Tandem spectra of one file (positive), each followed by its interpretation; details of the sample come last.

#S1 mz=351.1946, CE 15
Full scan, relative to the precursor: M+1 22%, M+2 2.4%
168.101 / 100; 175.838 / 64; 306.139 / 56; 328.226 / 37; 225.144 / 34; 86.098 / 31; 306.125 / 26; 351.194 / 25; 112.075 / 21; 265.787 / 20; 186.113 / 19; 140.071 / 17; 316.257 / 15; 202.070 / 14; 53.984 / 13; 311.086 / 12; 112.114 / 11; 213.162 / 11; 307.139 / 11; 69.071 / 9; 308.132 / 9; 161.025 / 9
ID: Mass differences fit C2H7N to 306.139. Observed at 630 s.

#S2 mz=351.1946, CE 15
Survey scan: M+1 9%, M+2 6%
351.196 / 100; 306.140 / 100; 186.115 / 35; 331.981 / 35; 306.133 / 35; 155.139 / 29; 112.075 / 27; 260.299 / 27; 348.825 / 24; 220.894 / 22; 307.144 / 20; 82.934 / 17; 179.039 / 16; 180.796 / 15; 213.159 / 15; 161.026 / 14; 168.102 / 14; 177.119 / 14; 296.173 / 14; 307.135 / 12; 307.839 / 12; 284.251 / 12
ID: Unknown. Observed at 641 s.

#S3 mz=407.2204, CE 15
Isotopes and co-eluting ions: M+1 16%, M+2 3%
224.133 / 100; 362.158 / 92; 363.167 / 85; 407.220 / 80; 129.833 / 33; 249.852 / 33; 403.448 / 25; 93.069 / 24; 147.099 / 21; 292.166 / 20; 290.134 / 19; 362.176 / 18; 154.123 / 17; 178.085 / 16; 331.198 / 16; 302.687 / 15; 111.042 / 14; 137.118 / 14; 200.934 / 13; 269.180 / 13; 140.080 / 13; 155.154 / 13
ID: Unknown. Observed at 656 s.

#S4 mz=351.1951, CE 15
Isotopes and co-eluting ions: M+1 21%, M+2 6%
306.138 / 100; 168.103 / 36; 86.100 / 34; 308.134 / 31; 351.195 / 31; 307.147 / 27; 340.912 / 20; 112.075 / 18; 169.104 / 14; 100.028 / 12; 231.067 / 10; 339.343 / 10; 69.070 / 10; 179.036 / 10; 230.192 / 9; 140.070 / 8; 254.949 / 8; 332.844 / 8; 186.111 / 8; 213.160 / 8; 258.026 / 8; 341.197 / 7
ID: Mass differences fit C2H7N to 306.138. Observed at 661 s.

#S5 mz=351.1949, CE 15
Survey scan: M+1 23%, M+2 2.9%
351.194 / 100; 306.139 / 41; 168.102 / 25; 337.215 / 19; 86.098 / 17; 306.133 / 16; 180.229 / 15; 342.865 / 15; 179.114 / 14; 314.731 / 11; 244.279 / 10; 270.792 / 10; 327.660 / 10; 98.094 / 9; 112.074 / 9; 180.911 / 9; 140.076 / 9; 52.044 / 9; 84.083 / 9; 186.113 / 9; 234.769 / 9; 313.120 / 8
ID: Mass differences fit C2H7N to 306.139. Observed at 671 s.

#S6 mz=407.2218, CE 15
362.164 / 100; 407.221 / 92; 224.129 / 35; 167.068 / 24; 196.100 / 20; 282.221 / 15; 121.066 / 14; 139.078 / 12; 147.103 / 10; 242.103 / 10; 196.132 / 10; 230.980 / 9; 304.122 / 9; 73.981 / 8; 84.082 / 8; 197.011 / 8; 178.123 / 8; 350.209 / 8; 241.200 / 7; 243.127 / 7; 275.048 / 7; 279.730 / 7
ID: Mass differences fit C2H7N to 362.164. Observed at 670 s.

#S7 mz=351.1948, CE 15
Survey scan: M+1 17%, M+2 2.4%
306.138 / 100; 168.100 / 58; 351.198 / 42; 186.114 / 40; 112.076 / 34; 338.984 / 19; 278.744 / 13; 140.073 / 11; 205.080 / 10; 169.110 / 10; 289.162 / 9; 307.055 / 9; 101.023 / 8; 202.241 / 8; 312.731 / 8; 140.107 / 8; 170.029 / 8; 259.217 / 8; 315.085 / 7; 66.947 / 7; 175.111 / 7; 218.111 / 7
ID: Mass differences fit C2H7N to 306.138. Observed at 651 s.

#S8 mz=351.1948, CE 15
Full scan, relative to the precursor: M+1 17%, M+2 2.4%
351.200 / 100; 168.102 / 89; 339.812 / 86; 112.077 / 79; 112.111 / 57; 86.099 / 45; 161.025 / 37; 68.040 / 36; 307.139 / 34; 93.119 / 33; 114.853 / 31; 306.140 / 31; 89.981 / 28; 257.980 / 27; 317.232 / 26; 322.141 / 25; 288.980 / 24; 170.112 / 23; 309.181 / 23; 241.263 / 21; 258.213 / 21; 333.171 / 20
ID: Mass differences fit C2H2O to 309.181. Observed at 651 s.

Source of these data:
MS platform: Waters SYNAPT G2-S
